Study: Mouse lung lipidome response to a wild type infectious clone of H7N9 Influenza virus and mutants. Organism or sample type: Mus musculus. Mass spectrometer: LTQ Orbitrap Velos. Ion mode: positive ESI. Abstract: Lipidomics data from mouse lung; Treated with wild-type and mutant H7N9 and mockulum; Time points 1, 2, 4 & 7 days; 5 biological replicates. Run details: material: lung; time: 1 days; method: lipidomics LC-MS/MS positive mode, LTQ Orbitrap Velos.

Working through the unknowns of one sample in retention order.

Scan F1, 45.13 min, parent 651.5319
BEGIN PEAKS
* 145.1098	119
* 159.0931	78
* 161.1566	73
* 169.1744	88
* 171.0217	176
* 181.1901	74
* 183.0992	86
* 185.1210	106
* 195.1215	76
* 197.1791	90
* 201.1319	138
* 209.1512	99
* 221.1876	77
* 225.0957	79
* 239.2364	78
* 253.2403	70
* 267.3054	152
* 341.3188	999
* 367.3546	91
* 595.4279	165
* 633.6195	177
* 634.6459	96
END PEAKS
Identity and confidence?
Tentative composition C43H71O4+.
Peak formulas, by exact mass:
  367.3546 C24H47O2+
  341.3188 C25H41+
  239.2364 C16H31O+

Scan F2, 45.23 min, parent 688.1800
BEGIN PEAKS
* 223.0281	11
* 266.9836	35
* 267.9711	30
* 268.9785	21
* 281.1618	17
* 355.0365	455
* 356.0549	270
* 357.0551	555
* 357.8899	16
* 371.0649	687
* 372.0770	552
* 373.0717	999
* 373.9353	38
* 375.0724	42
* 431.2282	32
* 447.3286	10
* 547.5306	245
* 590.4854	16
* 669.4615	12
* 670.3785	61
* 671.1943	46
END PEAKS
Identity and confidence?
Likely siloxane background ion. A better scan would help confirm this.

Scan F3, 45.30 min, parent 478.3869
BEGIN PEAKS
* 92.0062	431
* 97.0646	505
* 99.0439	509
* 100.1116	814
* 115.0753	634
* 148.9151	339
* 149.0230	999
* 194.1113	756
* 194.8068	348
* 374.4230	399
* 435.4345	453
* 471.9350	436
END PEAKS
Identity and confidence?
Tentative composition C29H52NO4+.
Peak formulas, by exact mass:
  149.0230 C8H5O3+
  115.0753 C6H11O2+
  99.0439 C5H7O2+
  97.0646 C6H9O+

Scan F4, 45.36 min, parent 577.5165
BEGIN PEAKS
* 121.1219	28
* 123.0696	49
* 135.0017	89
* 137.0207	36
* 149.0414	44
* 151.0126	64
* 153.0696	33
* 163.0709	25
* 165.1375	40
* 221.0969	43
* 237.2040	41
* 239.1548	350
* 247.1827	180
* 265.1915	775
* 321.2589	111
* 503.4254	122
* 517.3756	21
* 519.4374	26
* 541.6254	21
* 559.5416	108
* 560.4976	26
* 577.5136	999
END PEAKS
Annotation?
Ion formula C37H69O4+; adduct and structure open. A better scan would help confirm this. Much of the strong signal is not assigned to this ion.

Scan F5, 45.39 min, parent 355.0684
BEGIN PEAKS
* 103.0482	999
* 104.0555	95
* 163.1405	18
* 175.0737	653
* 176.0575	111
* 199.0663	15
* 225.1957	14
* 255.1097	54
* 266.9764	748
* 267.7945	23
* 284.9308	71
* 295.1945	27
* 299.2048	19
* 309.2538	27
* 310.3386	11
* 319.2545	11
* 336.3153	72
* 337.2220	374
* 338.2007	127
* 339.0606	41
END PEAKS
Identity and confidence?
Likely siloxane background ion. A better scan would help confirm this.

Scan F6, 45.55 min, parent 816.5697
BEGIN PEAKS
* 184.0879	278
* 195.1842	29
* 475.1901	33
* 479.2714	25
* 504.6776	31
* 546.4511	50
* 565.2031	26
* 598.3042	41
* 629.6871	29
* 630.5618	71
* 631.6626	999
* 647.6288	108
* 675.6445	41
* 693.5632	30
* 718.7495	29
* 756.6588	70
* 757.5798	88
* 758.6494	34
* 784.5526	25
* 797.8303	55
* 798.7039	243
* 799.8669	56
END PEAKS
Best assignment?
Tentative composition C44H83NO10P+. A better scan would help confirm this. Much of the strong signal is not assigned to this ion.

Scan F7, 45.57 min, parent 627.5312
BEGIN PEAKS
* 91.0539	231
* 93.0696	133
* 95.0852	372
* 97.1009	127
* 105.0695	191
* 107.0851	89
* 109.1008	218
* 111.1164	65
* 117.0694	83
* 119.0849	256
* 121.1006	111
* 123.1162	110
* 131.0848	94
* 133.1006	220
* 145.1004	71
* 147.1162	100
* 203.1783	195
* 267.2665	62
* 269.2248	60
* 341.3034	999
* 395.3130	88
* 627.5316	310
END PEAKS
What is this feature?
Tentative composition C41H71O4+.
Peak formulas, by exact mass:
  627.5316 precursor
  395.3130 C24H43O4+
  341.3034 C21H41O3+
  269.2248 C20H29+
  267.2665 C18H35O+
  203.1783 C15H23+
  147.1162 C11H15+
  145.1004 C11H13+
  133.1006 C10H13+
  131.0848 C10H11+
  123.1162 C9H15+
  121.1006 C9H13+
  119.0849 C9H11+
  117.0694 C9H9+
  111.1164 C8H15+
  109.1008 C8H13+
  107.0851 C8H11+
  105.0695 C8H9+
  97.1009 C7H13+
  95.0852 C7H11+
  93.0696 C7H9+
  91.0539 C7H7+

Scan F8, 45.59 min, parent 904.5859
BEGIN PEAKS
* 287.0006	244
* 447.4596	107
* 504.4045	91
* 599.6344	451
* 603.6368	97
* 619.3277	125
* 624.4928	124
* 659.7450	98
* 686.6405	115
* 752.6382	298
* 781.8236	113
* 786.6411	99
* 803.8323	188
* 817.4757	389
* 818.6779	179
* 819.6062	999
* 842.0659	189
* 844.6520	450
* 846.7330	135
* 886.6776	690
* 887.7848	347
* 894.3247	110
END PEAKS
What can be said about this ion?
Tentative composition C47H87NO13P+.
